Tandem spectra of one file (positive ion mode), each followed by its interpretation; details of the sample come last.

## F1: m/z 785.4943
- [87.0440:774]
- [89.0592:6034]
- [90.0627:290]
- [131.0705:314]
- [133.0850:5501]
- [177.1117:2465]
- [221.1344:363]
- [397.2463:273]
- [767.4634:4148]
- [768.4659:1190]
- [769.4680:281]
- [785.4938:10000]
Likely HO-PEG17-OH, OCCOCCOCCOCCOCCOCCOCCOCCOCCOCCOCCOCCOCCOCCOCCOCCOCCO (C34H70O18, [M+NH4]+). What was isolated is the M+1 isotope of that ion. (p = 0.81). Eluted at 200 s.

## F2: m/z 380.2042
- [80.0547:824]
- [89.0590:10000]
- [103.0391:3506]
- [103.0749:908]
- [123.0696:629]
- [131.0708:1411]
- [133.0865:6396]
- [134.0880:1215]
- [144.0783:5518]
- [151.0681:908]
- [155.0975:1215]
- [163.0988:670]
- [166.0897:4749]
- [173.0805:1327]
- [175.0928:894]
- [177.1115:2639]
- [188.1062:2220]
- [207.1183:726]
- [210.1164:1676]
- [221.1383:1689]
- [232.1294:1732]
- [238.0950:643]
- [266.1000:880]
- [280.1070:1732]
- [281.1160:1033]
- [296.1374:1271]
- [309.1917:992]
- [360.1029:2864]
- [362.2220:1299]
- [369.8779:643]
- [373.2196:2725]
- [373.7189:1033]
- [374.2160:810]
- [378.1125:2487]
Fragments with one fitting formula: 103.0749 C5H11O2+, 103.0391 C4H7O3+, 89.0590 C4H9O2+. Eluted at 199 s.

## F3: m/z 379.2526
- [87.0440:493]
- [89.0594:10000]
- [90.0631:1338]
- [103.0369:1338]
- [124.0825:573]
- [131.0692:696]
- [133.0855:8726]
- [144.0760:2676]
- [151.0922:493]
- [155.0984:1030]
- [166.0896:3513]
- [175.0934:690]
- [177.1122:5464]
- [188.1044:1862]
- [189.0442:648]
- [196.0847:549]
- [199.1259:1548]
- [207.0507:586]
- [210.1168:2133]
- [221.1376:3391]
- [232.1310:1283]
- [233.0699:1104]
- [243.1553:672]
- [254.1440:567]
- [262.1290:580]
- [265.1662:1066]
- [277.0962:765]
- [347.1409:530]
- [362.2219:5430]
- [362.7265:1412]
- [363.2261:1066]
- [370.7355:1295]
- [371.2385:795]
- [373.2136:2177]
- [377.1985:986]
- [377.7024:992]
Fragments with one fitting formula: 144.0760 C5H10N3O2+, 89.0594 C4H9O2+. Eluted at 198 s.

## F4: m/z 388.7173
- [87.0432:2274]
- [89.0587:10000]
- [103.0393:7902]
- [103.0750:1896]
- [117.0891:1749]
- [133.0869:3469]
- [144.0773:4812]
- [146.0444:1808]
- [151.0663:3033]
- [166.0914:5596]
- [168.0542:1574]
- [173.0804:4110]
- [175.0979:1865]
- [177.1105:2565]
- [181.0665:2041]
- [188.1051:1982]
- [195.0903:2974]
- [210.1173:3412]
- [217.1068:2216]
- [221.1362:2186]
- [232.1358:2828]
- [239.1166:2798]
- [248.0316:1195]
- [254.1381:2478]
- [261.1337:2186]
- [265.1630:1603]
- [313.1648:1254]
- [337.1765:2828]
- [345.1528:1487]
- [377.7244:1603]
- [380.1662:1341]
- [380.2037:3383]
Fragments with one fitting formula: 103.0750 C5H11O2+, 103.0393 C4H7O3+. Eluted at 199 s.

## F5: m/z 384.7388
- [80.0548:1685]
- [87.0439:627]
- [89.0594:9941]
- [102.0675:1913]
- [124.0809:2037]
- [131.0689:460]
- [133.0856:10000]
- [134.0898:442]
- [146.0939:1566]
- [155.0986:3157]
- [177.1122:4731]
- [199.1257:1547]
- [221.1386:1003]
Fragments with one fitting formula: 89.0594 C4H9O2+, 87.0439 C4H7O2+. Eluted at 200 s.

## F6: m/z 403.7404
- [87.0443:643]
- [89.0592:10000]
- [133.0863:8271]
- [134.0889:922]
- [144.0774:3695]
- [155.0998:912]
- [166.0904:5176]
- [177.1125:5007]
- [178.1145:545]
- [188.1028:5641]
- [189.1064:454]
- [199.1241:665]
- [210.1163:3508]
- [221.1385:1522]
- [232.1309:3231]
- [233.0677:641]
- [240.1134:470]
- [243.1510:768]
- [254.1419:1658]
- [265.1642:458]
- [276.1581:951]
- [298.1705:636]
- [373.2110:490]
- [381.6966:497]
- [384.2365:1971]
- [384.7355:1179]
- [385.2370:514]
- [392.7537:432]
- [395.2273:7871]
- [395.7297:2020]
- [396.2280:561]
Fragments with one fitting formula: 89.0592 C4H9O2+, 87.0443 C4H7O2+. Eluted at 200 s.

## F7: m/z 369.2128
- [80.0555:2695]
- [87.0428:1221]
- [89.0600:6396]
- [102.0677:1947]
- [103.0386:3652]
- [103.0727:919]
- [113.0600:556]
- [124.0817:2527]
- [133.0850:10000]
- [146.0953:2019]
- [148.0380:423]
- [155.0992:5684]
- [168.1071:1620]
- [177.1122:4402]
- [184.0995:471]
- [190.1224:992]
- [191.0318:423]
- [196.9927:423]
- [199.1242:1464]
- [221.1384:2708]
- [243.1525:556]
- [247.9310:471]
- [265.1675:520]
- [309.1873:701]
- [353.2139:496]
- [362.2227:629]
Likely magnesium adduct ion: MgC15H36NO5Cl+. (p = 0.52). Eluted at 199 s.

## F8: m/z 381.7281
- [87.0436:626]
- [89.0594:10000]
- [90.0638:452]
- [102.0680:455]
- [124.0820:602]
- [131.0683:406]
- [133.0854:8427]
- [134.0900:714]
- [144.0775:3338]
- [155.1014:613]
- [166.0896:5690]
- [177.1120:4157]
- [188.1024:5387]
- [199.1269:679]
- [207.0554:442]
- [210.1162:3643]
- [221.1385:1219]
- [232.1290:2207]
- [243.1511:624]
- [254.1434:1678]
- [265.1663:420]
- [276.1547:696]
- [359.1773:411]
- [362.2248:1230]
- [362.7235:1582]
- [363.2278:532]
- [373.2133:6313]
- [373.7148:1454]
Fragments with one fitting formula: 89.0594 C4H9O2+, 87.0436 C4H7O2+. Eluted at 197 s.

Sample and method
Organism or sample type: Homo sapiens
Instrument: maXis impact HD
Study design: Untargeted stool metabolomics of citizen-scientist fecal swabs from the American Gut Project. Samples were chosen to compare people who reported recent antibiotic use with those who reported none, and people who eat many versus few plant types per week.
Material: stool (fecal swab)
Method: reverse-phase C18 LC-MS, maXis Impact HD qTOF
Extract: 90% ethanol-water
Data set: American Gut Phase 1 - Metabolomics
Tags: human, stool, fecal, metabolome
